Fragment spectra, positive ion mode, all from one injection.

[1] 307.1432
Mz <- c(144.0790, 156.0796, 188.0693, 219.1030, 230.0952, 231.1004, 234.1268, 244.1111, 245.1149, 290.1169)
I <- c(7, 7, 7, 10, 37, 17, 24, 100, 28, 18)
assignment <- c(NA, "C11H10N+", "C11H10NO2+", NA, "C17H12N+ (loss of C2H7NO2)", NA, "C17H16N+ (loss of C2H3NO2)", "C18H14N+ (loss of CH5NO2)", NA, "C19H16NO2+ (loss of NH3)")
Result: [M+H]+ of C19H18N2O2; best candidate, uncertain: O=C(O)C1Cc2c([nH]c3ccccc23)C(Cc2ccccc2)N1. (p = 0.68). tR 250 s.
Candidates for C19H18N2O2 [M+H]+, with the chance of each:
  O=C(O)C1Cc2c([nH]c3ccccc23)C(Cc2ccccc2)N1 68%
  not listed 32%

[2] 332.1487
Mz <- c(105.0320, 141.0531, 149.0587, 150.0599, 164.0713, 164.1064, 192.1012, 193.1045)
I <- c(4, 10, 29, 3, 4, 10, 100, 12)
assignment <- c("C7H5O+", "C7H9O3+", "C9H9O2+", NA, NA, "C10H14NO+", "C11H14NO2+", NA)
Result: Ion C18H22NO5+, likely [M+H]+ of C18H21NO5; structure open. (p = 0.73). tR 251 s.

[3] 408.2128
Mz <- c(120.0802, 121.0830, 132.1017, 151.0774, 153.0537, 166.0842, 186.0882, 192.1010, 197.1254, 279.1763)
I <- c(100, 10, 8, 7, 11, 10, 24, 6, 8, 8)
assignment <- c("C8H10N+", NA, "C6H14NO2+", NA, "C8H9O3+", NA, NA, "C11H14NO2+", NA, NA)
Result: Ion C20H30N3O6+, likely [M+H]+ of C20H29N3O6; structure open. (p = 0.79). tR 237 s.
Candidates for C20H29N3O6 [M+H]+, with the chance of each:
  Glu-Phe-Leu, CC(C)CC(NC(=O)C(Cc1ccccc1)NC(=O)C(N)CCC(=O)O)C(=O)O 14%
  Phe-Glu-Leu, CC(C)CC(NC(=O)C(CCC(=O)O)NC(=O)C(N)Cc1ccccc1)C(=O)O 13%
  Phe-Leu-Glu, CC(C)CC(NC(=O)C(N)Cc1ccccc1)C(=O)NC(CCC(=O)O)C(=O)O 10%
  Phe-Glu-Ile, CCC(C)C(NC(=O)C(CCC(=O)O)NC(=O)C(N)Cc1ccccc1)C(=O)O 5%
  CC(C)CC(NC(=O)C(Cc1ccccc1)NC(=O)CCC(N)C(=O)O)C(=O)O (in silico) 4%
  not listed 54%

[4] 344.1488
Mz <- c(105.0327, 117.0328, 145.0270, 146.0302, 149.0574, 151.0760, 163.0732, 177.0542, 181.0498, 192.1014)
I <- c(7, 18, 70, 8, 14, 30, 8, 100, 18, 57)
assignment <- c("C7H5O+", "C8H5O+", "C9H5O2+", NA, NA, NA, NA, "C10H9O3+ feruloyl acylium", NA, "C11H14NO2+")
Result: [M+H]+ of C19H21NO5, probably n-feruloyl-3-methoxytyramine, COc1cc(C=CC(=O)NCCc2ccc(O)c(OC)c2)ccc1O. Class: Cinnamic acids and derivatives. (p = 0.88). tR 273 s.
Candidates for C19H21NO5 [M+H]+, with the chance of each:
  n-feruloyl-3-methoxytyramine, COc1cc(C=CC(=O)NCCc2ccc(O)c(OC)c2)ccc1O 88%
  not listed 12%

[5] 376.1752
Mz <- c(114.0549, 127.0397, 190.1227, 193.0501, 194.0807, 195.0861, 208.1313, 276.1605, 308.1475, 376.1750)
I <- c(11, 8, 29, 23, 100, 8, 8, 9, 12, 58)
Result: Low-mass fragments fit 114.0549 C5H8NO2+. No formula scored well. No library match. tR 275 s.

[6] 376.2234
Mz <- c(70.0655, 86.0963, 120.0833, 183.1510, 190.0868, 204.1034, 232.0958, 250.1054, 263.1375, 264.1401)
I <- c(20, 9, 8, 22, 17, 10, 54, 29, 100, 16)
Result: Low-mass fragments fit 86.0963 C5H12N+, 70.0655 C4H8N+. No formula scored well. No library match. tR 229 s.

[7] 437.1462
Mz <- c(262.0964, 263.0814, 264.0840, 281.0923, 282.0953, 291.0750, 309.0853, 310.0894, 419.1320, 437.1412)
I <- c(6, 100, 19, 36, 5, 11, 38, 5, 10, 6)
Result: Ion C22H21N4O6+, likely [M+H]+ of C22H20N4O6; structure open. tR 271 s.

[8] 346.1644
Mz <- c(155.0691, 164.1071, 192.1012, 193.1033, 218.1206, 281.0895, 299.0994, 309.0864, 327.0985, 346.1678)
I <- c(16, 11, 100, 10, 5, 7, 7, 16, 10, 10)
assignment <- c("C8H11O3+", NA, "C11H14NO2+", NA, NA, NA, NA, NA, NA, NA)
Result: [M+H]+ of C19H23NO5; best candidate, uncertain: COc1cccc(OC)c1OCCNCC1COc2ccccc2O1. (p = 0.56). tR 241 s.
Candidates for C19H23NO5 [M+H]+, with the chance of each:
  COc1cccc(OC)c1OCCNCC1COc2ccccc2O1 56%
  not listed 44%

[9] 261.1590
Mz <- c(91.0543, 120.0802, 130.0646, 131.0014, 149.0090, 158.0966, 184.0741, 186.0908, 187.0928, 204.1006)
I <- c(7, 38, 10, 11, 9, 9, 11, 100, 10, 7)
assignment <- c("C7H7+", "C8H10N+", "C9H8N+", NA, NA, "C11H12N+", "C12H10NO+ (loss of C3H11NO)", "C12H12NO+ (loss of C3H9NO)", NA, "C12H14NO2+ (loss of C3H7N)")
Result: Ion C15H21N2O2+, likely [M+H]+ of C15H20N2O2; structure open. (p = 0.87). tR 265 s.

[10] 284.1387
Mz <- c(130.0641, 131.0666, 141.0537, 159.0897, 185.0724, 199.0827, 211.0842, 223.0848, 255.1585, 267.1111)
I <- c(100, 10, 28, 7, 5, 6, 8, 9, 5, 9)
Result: Ranked ion formulas (unconfirmed): C16H18N3O2+ (score 0.86, explains 38%). The first would be C16H17N3O2 as [M+H]+. If C16H18N3O2+: peaks explained: 267.1111 C16H15N2O2+, 223.0848 C14H11N2O+, 130.0641 C9H8N+. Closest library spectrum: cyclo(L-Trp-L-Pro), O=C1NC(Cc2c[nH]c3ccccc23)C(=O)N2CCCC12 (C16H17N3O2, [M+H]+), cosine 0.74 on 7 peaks; too weak to name it. tR 230 s.

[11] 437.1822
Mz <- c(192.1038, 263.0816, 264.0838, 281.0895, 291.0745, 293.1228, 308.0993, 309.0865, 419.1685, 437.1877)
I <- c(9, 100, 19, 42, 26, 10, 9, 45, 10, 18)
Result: Composition C23H25N4O5+; not identified further. tR 256 s.

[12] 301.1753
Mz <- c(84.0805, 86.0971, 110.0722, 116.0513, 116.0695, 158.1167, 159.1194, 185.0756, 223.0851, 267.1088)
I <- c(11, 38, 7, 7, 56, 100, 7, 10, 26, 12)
assignment <- c("C5H10N+", NA, NA, NA, "C5H10NO2+", "C8H16NO2+", NA, NA, NA, NA)
Result: Ion C14H25N2O5+, likely [M+H]+ of C14H24N2O5; structure open. (p = 0.81). tR 227 s.

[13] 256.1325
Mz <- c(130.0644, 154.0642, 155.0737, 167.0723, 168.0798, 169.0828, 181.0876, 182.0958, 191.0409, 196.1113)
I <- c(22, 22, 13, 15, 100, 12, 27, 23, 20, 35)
assignment <- c("C9H8N+", "C11H8N+", NA, "C12H9N+•", "C12H10N+ (loss of C4H8O2)", NA, "C13H11N+•", "C13H12N+ (loss of C3H6O2)", NA, "C14H14N+ (loss of C2H4O2)")
Result: Ion C16H18NO2+, likely [M+H]+ of C16H17NO2; structure open. (p = 0.74). tR 233 s.
Candidates, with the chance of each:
  Prodolic acid, CCCC1(CC(=O)O)OCCc2c1[nH]c1ccccc21 as [M+H-H2O]+ 8%
  3-[7-(3-methylbut-2-enyl)-1H-indol-3-yl]prop-2-enoic acid, CC(C)=CCc1cccc2c(C=CC(=O)O)c[nH]c12 as [M+H]+ 3%
  not listed 89%

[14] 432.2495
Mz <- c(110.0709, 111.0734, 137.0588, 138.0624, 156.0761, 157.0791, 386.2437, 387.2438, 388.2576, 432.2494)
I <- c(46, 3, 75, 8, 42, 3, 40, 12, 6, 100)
assignment <- c("C5H8N3+", NA, "C8H9O2+", NA, "C6H10N3O2+", NA, "C22H32N3O3+ (loss of CH2O2)", NA, "C22H34N3O3+ (loss of CO2)", "C23H34N3O5+ precursor")
Result: Ion C23H34N3O5+, likely [M+H]+ of C23H33N3O5; structure open. (p = 0.73). tR 247 s.
Candidates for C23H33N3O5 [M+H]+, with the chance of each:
  COc1cc(CCCCCCCCCC(=O)NC(Cc2cnc[nH]2)C(=O)O)ccc1O (in silico) 6%
  O=C(CCCCCCCCCCc1ccc(O)c(O)c1)NC(Cc1cnc[nH]1)C(=O)O (in silico) 3%
  CCCCCC(CC(=O)CCc1ccc(O)c(OC)c1)n1cnc(CC(N)C(=O)O)c1 (in silico) 3%
  not listed 88%

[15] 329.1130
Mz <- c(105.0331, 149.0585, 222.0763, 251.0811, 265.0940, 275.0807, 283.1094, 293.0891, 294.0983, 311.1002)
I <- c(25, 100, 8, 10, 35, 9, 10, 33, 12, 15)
assignment <- c("C7H5O+", "C9H9O2+", NA, "C15H11N2O2+ (loss of C2H6O3)", "C13H15NO5+•", "C17H11N2O2+ (loss of 3 H2O)", NA, "C17H13N2O3+ (loss of 2 H2O)", "C17H14N2O3+•", "C17H15N2O4+ (loss of H2O)")
Result: Tentative composition C17H17N2O5+. (p = 0.72). tR 272 s.

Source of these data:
Source given for the study: food fermentation metagenome
Instrument: maXis
Preparation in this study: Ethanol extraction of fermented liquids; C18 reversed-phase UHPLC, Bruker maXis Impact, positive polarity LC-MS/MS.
Material: Teriyaki_sauce
Extract: ethanol
Food ontology: plant
Method: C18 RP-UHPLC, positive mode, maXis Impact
Setting: food
Data set: GFOP - Food - Plate3 fermentedLQ
